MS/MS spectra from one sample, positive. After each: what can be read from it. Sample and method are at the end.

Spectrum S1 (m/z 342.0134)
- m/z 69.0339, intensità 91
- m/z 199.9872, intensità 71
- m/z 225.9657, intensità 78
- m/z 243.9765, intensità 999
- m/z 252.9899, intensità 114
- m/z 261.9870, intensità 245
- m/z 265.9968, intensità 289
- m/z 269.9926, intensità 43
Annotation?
By mass alone: 69.0339 C4H5O+. Candidate ion formulas, none certain: C9H14NO9P2+ 0.09. Retention 2.9 min.

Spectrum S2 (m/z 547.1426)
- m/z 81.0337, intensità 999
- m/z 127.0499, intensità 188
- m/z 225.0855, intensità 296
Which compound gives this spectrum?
By mass alone: 127.0499 C5H7N2O2+, 81.0337 C5H5O+. Retention 8.8 min.

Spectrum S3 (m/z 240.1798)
- m/z 89.0599, intensità 637 (C4H9O2+ loss of C6H17NO3)
- m/z 133.0856, intensità 425
- m/z 195.1223, intensità 999 (C8H19O5+ loss of C2H7N)
- m/z 201.1699, intensità 64
- m/z 210.2119, intensità 59
Best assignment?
Tentatively 3,6,9,12-Tetraoxatetradecan-1-ol, CCOCCOCCOCCOCCO (C10H22O5, [M+NH4]+). Likely class: Organooxygen compounds. (p = 0.51). Retention 8.8 min.
Ranked candidates for C10H22O5 [M+NH4]+: 3,6,9,12-Tetraoxatetradecan-1-ol, CCOCCOCCOCCOCCO 51%; not listed 49%

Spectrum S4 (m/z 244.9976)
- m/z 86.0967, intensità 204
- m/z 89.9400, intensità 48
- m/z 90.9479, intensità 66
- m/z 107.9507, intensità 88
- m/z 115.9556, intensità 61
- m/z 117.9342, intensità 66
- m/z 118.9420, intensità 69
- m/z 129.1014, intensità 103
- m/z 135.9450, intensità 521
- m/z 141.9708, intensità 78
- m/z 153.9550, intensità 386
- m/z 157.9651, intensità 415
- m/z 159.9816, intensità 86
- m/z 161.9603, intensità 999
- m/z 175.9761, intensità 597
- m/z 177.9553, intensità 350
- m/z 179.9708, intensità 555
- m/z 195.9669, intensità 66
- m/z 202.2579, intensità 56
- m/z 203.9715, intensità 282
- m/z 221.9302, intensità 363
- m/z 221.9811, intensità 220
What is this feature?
Likely inorganic or metal-containing ion. (p = 0.80). Retention 8.9 min.

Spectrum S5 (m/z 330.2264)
- m/z 72.0811, intensità 116 (C4H10N+)
- m/z 98.9842, intensità 268
- m/z 171.1485, intensità 136
- m/z 173.0804, intensità 91 (C8H13O4+ loss of C9H19NO)
- m/z 190.1065, intensità 315 (C8H16NO4+ loss of C9H16O)
- m/z 230.1376, intensità 999 (C11H20NO4+ loss of C6H12O)
- m/z 330.2257, intensità 948 (C17H32NO5+ (precursor))
What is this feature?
Best ion formula, uncertain: C17H32NO5+. (p = 0.65). Retention 9.8 min.
Ranked candidates for C17H31NO5 [M+H]+: CC1(C)CC(O)CC(C)(C)N1CCOC(=O)CCCCC(=O)O (in silico) 17%; not listed 83%

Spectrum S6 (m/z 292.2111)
- m/z 59.0497, intensità 472 (C3H7O+)
- m/z 67.0691, intensità 221
- m/z 67.0721, intensità 57
- m/z 97.0650, intensità 56 (C6H9O+ loss of C8H21NO4)
- m/z 101.0595, intensità 59 (C5H9O2+ loss of C9H21NO3)
- m/z 115.0752, intensità 999 (C6H11O2+ loss of C8H19NO3)
- m/z 117.0911, intensità 58 (C6H13O2+ loss of C8H17NO3)
- m/z 123.0801, intensità 231 (C8H11O+ loss of C6H19NO4)
- m/z 208.9828, intensità 84
- m/z 209.9559, intensità 61
- m/z 222.8188, intensità 56
- m/z 252.9727, intensità 289
- m/z 253.8786, intensità 68
Annotation?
Best ion formula, uncertain: C14H30NO5+. This ion alone may not settle the call. (p = 0.78). Retention 10.4 min.

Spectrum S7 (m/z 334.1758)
- m/z 74.0967, intensità 59 (C4H12N+)
- m/z 120.0572, intensità 999 (C5H11ClN+)
- m/z 123.1166, intensità 178 (C9H15+)
- m/z 334.1754, intensità 111 (C16H29ClNO4+ (precursor))
Identity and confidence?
Likely formula C16H28ClNO4 ([M+H]+, ion C16H29ClNO4+). (p = 0.77). Retention 10.5 min.
Ranked candidates for C16H28ClNO4 [M+H]+: CC1(C)CC(OC(=O)CCCC(=O)O)CC(C)(C)N1CCCl (in silico) 14%; not listed 86%

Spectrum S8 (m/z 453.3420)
- m/z 100.1119, intensità 55 (C6H14N+)
- m/z 209.1641, intensità 138 (C12H21N2O+)
- m/z 210.1479, intensità 141 (C12H20NO2+)
- m/z 226.1906, intensità 86 (C12H24N3O+)
- m/z 326.2793, intensità 55 (C18H36N3O2+ loss of C6H9NO2)
- m/z 336.2263, intensità 132 (C18H30N3O3+ loss of C6H15NO)
- m/z 417.3208, intensità 25 (C24H41N4O2+ loss of 2 H2O)
- m/z 435.3311, intensità 485 (C24H43N4O3+ loss of H2O)
- m/z 453.3416, intensità 999 (C24H45N4O4+ (precursor))
What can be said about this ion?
Tentatively O=C1CCCCC(=O)NCCCCCCNC(=O)CCCCC(=O)NCCCCCCN1 (C24H44N4O4, [M+H]+). (p = 0.63). Retention 10.5 min.
Ranked candidates for C24H44N4O4 [M+H]+: O=C1CCCCC(=O)NCCCCCCNC(=O)CCCCC(=O)NCCCCCCN1 63%; O=C1CCCCCNC(=O)CCCCCNC(=O)CCCCCNC(=O)CCCCCN1 8%; not listed 29%

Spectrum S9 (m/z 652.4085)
- m/z 87.0441, intensità 144 (C4H7O2+)
- m/z 89.0598, intensità 999 (C4H9O2+ (*CCOCCO))
- m/z 133.0854, intensità 484 (C6H13O3+ (*CCOCCOCCO))
- m/z 177.1116, intensità 68 (C8H17O4+ (*CCOCCOCCOCCO))
Annotation?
Likely HO-PEG14-OH, OCCOCCOCCOCCOCCOCCOCCOCCOCCOCCOCCOCCOCCOCCO (C28H58O15, [M+NH4]+). (p = 0.86). Retention 10.7 min.
Ranked candidates for C28H58O15 [M+NH4]+: HO-PEG14-OH, OCCOCCOCCOCCOCCOCCOCCOCCOCCOCCOCCOCCOCCOCCO 86%; not listed 14%

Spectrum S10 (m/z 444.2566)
- m/z 123.1165, intensità 390 (C9H15+)
- m/z 159.0649, intensità 44 (C7H11O4+)
- m/z 173.0803, intensità 49 (C8H13O4+)
- m/z 216.1219, intensità 797 (C10H18NO4+)
- m/z 230.1378, intensità 999 (C11H20NO4+)
- m/z 444.2566, intensità 188 (C22H38NO8+ (precursor))
What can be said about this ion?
Best ion formula, uncertain: C22H38NO8+. (p = 0.69). Retention 12.1 min.
Ranked candidates for C22H37NO8 [M+H]+: CCOC(=O)CCC(=O)OCCN1C(C)(C)CC(OC(=O)CCC(=O)OC)CC1(C)C (in silico) 12%; not listed 88%

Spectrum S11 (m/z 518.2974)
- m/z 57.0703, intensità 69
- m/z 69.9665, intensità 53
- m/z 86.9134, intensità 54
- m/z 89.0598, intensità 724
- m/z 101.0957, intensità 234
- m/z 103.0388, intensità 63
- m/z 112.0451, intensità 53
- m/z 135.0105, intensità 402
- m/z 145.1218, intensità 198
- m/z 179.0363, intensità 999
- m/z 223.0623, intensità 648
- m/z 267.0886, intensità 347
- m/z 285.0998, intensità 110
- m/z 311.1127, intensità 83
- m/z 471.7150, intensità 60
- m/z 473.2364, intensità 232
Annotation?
By mass alone: 103.0388 C4H7O3+, 101.0957 C6H13O+, 89.0598 C4H9O2+, 57.0703 C4H9+. Commonly read as 89.0598 (polyethylene glycol unit), though other structures fit. Retention 12.3 min.

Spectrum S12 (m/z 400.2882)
- m/z 55.0546, intensità 52 (C4H7+)
- m/z 57.0703, intensità 62 (C4H9+ (*CCCC))
- m/z 73.0651, intensità 56 (C4H9O+ (*OCCCC))
- m/z 74.0965, intensità 56
- m/z 89.0598, intensità 999 (C4H9O2+ (*CCOCCO))
- m/z 101.0960, intensità 188 (C6H13O+ (*CCOCCCC))
- m/z 133.0853, intensità 409 (C6H13O3+ (*CCOCCOCCO))
- m/z 145.1218, intensità 157 (C8H17O2+ (*CCOCCOCCCC))
- m/z 177.1110, intensità 97 (C8H17O4+ (*CCOCCOCCOCCO))
- m/z 189.1477, intensità 53 (C10H21O3+ (*CCOCCOCCOCCCC))
Which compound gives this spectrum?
Likely CCCCOCCOCCOCCOCCOCCOCCOCCO (C18H38O8, [M+NH4]+). (p = 0.72). Retention 12.7 min.
Ranked candidates for C18H38O8 [M+NH4]+: CCCCOCCOCCOCCOCCOCCOCCOCCO 72%; not listed 28%

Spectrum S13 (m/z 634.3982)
- m/z 55.0547, intensità 110 (C4H7+)
- m/z 57.0704, intensità 101 (C4H9+)
- m/z 59.0497, intensità 68 (C3H7O+)
- m/z 73.0650, intensità 107 (C4H9O+)
- m/z 83.0856, intensità 87 (C6H11+)
- m/z 87.0442, intensità 142 (C4H7O2+)
- m/z 89.0599, intensità 700 (C4H9O2+)
- m/z 101.0959, intensità 226 (C6H13O+)
- m/z 103.0389, intensità 999 (C4H7O3+)
- m/z 103.0752, intensità 85 (C5H11O2+)
- m/z 117.0906, intensità 50 (C6H13O2+)
- m/z 131.0698, intensità 89 (C6H11O3+)
- m/z 133.0852, intensità 236 (C6H13O3+)
- m/z 145.1217, intensità 165 (C8H17O2+)
- m/z 147.0647, intensità 85 (C6H11O4+)
- m/z 177.1105, intensità 42
Identity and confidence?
Tentatively CCCCOCCOCCOCCOCCOCCOCCOCCOCCOCCOCCOCCOCC(=O)O (C28H56O14, [M+NH4]+). (p = 0.66). Retention 13.5 min.
Ranked candidates for C28H56O14 [M+NH4]+: CCCCOCCOCCOCCOCCOCCOCCOCCOCCOCCOCCOCCOCC(=O)O 66%; not listed 34%

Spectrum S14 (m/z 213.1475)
- m/z 71.0495, intensità 87 (C4H7O+ loss of C8H14O2)
- m/z 81.0700, intensità 123 (C6H9+ loss of C6H12O3)
- m/z 85.0650, intensità 120 (C5H9O+ loss of C7H12O2)
- m/z 93.0697, intensità 149 (C7H9+ loss of C5H12O3)
- m/z 95.0491, intensità 99 (C6H7O+ loss of C6H14O2)
- m/z 97.0646, intensità 158 (C6H9O+ loss of C6H12O2)
- m/z 102.1277, intensità 340
- m/z 107.0854, intensità 84 (C8H11+ loss of C4H10O3)
- m/z 111.0802, intensità 292 (C7H11O+ loss of C5H10O2)
- m/z 117.0694, intensità 88 (C9H9+ loss of C3H12O3)
- m/z 119.0852, intensità 698 (C9H11+ loss of C3H10O3)
- m/z 133.1005, intensità 282 (C10H13+ loss of C2H8O3)
- m/z 135.1162, intensità 491 (C10H15+ loss of C2H6O3)
- m/z 137.0955, intensità 169 (C9H13O+ loss of C3H8O2)
- m/z 148.9428, intensità 95
- m/z 149.1317, intensità 317 (C11H17+ loss of CH2O2 + H2O)
- m/z 153.1264, intensità 109 (C10H17O+ loss of C2H4O2)
- m/z 159.1160, intensità 375 (C12H15+ loss of 3 H2O)
- m/z 167.1425, intensità 77 (C11H19O+ loss of CH2O2)
- m/z 177.1266, intensità 966 (C12H17O+ loss of 2 H2O)
- m/z 195.1372, intensità 999 (C12H19O2+ loss of H2O)
- m/z 213.1465, intensità 120 (C12H21O3+ (precursor))
What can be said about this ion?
Likely formula C12H20O3 ([M+H]+, ion C12H21O3+). (p = 0.87). Retention 14.3 min.

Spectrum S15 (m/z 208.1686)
- m/z 55.0547, intensità 69 (C4H7+ loss of C9H15NO)
- m/z 67.0545, intensità 118 (C5H7+ loss of C8H15NO)
- m/z 71.0859, intensità 130 (C5H11+ loss of C8H11NO)
- m/z 79.0545, intensità 116 (C6H7+ loss of C7H15NO)
- m/z 81.0700, intensità 238 (C6H9+ loss of C7H13NO)
- m/z 82.0651, intensità 65 (C5H8N+ loss of C8H14O)
- m/z 84.9598, intensità 807
- m/z 93.0698, intensità 196 (C7H9+ loss of C6H13NO)
- m/z 95.0853, intensità 204 (C7H11+ loss of C6H11NO)
- m/z 96.0808, intensità 171 (C6H10N+ loss of C7H12O)
- m/z 97.1013, intensità 149 (C7H13+ loss of C6H9NO)
- m/z 98.0965, intensità 113 (C6H12N+ loss of C7H10O)
- m/z 107.0854, intensità 232 (C8H11+ loss of C5H11NO)
- m/z 110.0964, intensità 236 (C7H12N+ loss of C6H10O)
- m/z 121.1009, intensità 192 (C9H13+ loss of C4H9NO)
- m/z 124.1115, intensità 412 (C8H14N+ loss of C5H8O)
- m/z 125.9858, intensità 350
- m/z 138.1270, intensità 259 (C9H16N+ loss of C4H6O)
- m/z 143.9964, intensità 268
- m/z 180.1738, intensità 999 (C12H22N+ loss of CO)
- m/z 184.9528, intensità 110
- m/z 184.9679, intensità 608
Best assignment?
Best ion formula, uncertain: C13H22NO+. (p = 0.58). Retention 14.3 min.
Ranked candidates for C13H23NO2 [M+H-H2O]+: 12-cyanododecanoic acid, N#CCCCCCCCCCCCC(=O)O 12%; not listed 88%

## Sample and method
Species: Lentibacter algarum
MS platform: Q Exactive Plus
Preparation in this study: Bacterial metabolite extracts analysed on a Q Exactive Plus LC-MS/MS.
Material: bacterial metabolite extract
Setting: Wadden Sea isolate
Dataset: microbeMASST submission MPI Bremen
